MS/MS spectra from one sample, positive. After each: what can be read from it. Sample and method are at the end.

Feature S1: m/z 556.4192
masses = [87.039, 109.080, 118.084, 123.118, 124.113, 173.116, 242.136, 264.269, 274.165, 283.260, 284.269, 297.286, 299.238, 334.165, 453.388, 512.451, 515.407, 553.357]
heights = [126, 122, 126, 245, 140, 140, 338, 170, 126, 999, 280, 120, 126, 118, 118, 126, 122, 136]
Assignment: By mass alone: 124.113 C8H14N+, 123.118 C9H15+. Eluted at 10.2 min.

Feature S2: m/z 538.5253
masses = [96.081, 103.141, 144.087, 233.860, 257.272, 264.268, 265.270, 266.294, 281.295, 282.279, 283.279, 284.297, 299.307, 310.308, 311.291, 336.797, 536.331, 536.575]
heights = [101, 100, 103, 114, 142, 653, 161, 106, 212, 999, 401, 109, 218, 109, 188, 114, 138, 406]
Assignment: By mass alone: 96.081 C6H10N+. Eluted at 10.3 min.

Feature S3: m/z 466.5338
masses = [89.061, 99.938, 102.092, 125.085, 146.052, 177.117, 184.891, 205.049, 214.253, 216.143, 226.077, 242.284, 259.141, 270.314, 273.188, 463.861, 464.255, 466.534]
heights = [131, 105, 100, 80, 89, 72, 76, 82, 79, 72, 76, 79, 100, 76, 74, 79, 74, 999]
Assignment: Ion formula probably C32H68N+. Eluted at 11.0 min.

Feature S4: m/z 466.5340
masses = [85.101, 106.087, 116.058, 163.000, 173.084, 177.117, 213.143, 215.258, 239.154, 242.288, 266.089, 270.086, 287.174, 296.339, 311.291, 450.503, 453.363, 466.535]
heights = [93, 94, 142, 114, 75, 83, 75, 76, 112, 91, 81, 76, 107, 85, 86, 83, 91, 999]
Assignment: Ion formula probably C32H68N+. Eluted at 11.5 min.

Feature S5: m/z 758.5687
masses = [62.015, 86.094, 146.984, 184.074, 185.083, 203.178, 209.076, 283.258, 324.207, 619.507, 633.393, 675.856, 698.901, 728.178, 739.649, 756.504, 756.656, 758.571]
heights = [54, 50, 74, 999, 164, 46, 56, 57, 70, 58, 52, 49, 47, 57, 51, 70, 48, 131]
ann = ["", "", "C4H4O4P+", "", "", "", "", "", "", "C35H72O6P+", "", "", "", "", "", "", "", "precursor"]
Assignment: Likely formula C42H80NO8P ([M+H]+, ion C42H81NO8P+). (p = 0.89). Eluted at 12.1 min.

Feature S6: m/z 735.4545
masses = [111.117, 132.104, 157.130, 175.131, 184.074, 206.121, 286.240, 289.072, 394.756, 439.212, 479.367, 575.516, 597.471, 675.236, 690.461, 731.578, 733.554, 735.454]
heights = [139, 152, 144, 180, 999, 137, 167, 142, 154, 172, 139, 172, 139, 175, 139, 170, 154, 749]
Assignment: By mass alone: 111.117 C8H15+. Eluted at 12.6 min.

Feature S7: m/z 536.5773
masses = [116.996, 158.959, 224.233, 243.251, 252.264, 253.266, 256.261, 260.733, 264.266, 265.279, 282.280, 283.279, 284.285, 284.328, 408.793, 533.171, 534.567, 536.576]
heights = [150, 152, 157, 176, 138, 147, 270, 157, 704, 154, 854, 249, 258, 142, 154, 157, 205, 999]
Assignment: Ion formula probably C36H74NO+. Some main peaks are unassigned, so the spectrum may be mixed. Eluted at 13.1 min.

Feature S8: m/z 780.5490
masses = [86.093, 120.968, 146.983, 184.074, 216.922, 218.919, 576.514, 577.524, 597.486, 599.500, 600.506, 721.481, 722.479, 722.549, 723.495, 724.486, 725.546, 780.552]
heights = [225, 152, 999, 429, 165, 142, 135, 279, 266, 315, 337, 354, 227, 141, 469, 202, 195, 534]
ann = ["", "C2H2O4P+", "", "", "", "", "", "", "", "", "C33H72NNaO4P+", "C39H71NaO8P+", "C38H70NNaO8P+", "", "C39H73NaO8P+", "C38H72NNaO8P+", "", "precursor"]
Assignment: Probably PC 34:2, C42H80NO8P, as [M+Na]+. (p = 0.90). Eluted at 13.2 min.

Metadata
Study organism: Homo sapiens
Instrument: maXis
Preparation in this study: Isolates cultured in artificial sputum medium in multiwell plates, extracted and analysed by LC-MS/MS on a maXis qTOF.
Medium: artificial sputum medium
Material: culture
Dataset: CF Strains ASM Media
